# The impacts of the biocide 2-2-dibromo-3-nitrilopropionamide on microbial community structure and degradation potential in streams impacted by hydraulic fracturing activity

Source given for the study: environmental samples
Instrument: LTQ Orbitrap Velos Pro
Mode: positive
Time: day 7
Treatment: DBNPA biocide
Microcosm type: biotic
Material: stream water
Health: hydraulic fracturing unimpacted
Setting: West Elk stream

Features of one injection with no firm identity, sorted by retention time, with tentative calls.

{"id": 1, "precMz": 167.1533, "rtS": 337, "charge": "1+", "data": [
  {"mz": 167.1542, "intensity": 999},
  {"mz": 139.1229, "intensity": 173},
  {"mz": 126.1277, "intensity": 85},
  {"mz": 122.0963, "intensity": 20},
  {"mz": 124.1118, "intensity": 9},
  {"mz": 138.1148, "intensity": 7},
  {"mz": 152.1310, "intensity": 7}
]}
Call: Small ions: 139.1229 C8H15N2+, 126.1277 C8H16N+, 124.1118 C8H14N+, 122.0963 C8H12N+.

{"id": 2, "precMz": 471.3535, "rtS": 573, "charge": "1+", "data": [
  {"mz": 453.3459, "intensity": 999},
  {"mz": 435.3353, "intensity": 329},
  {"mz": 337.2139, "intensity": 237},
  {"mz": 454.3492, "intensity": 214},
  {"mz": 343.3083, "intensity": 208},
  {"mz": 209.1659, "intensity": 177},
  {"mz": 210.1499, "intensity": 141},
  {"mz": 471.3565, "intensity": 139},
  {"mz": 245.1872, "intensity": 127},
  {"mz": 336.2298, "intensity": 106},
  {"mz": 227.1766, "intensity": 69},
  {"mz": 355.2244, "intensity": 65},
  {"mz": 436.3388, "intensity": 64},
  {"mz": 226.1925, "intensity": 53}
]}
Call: No annotation.

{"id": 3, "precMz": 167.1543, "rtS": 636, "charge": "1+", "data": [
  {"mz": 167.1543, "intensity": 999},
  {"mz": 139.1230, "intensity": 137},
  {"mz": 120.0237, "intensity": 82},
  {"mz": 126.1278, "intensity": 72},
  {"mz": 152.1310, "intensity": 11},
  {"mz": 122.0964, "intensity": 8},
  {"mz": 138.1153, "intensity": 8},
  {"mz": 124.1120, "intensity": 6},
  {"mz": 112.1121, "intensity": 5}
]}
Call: Small ions: 139.1230 C8H15N2+, 126.1278 C8H16N+, 122.0964 C8H12N+.
